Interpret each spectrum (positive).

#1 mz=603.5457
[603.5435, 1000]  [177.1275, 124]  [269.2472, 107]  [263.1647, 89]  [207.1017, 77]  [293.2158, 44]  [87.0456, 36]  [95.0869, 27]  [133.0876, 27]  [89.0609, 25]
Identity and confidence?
Ion formula probably C36H72N2NaO3+. This ion alone may not settle the call. It comes off at 6.4 min.

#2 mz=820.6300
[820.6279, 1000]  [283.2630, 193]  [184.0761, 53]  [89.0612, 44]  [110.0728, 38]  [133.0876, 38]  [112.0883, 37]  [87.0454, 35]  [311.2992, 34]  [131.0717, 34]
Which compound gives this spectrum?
Likely the lipid HexCer 40:2;O3 (C46H87NO9, [M+Na]+). This ion alone may not settle the call. Confidence 0.84. It comes off at 6.4 min.
Peak formulas, by exact mass: 820.6279: C46H87NNaO9+ (precursor); 283.2630: C18H35O2+; 184.0761: C12H10NO+

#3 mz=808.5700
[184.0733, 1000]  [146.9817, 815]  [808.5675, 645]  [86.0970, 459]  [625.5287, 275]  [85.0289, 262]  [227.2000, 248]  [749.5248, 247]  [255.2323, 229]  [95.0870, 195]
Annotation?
Likely formula C42H82NO11P ([M+H]+, ion C42H83NO11P+). Confidence 0.81. It comes off at 6.5 min.
Peak formulas, by exact mass: 808.5675: C42H83NO11P+ (precursor); 255.2323: C16H31O2+; 184.0733: C5H15NO4P+; 86.0970: C5H12N+; 85.0289: C4H5O2+
Candidates, with the chance of each: CCCCCCCCCCCCCCCC(=O)OCC(COP(=O)([O-])OCC[N+](C)(C)C)OC(=O)CCCCCCCC1OOC(CCCCCCCC)O1 as [M+H]+ 0.38; CCCCCCCCCCCCCCCC(=O)OCC(COP(=O)(O)OCC[N+](C)(C)C)OC(=O)CCCCCCCC1OOOC1CCCCCCCC as [M]+ 0.05; other 0.57

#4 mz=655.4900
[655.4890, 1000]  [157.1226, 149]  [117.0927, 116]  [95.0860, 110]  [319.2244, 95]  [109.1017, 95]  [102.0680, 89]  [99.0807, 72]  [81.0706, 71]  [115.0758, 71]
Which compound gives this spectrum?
Ion formula probably C39H68NaO6+. Confidence 0.51. It comes off at 6.4 min.
Peak formulas, by exact mass: 655.4890: C39H68NaO6+ (precursor); 319.2244: C18H32NaO3+; 157.1226: C9H17O2+; 115.0758: C6H11O2+; 109.1017: C8H13+; 99.0807: C6H11O+; 95.0860: C7H11+; 81.0706: C6H9+

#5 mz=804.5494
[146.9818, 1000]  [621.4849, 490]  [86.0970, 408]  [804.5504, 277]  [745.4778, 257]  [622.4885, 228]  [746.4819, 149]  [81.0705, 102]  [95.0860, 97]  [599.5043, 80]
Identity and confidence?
Tentatively the lipid PC 36:4 (C44H80NO8P, [M+Na]+). Confidence 0.59. It comes off at 6.4 min.
Peak formulas, by exact mass: 804.5504: C44H80NNaO8P+ (precursor); 745.4778: C41H71NaO8P+ loss of C3H9N; 146.9818: C2H5NaO4P+; 95.0860: C7H11+; 86.0970: C5H12N+; 81.0705: C6H9+

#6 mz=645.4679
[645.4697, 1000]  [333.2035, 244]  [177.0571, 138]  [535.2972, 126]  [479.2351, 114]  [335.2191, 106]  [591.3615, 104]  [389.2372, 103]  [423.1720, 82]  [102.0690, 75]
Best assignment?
Ion formula probably C37H66NaO7+. This scan alone may not settle the call. It comes off at 6.4 min.

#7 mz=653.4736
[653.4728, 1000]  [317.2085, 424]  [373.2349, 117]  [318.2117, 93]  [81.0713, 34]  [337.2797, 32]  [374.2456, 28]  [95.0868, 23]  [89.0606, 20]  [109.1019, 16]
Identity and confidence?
Likely formula C39H66O6 ([M+Na]+, ion C39H66NaO6+). Confidence 0.75. It comes off at 6.5 min.
Peak formulas, by exact mass: 653.4728: C39H66NaO6+ (precursor); 373.2349: C21H34NaO4+; 317.2085: C18H30NaO3+

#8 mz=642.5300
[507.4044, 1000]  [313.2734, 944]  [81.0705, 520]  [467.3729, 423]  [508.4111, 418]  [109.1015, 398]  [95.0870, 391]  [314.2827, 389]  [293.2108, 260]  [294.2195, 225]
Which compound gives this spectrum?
Low-mass fragments fit 109.1015 C8H13+, 81.0705 C6H9+. It comes off at 6.4 min.

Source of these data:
Sample origin: Zea mays
Mass spectrometer: Q-Exactive
Sample: health: infected; method: Q-Exactive LC-MS/MS
Study: 3D-Maize I
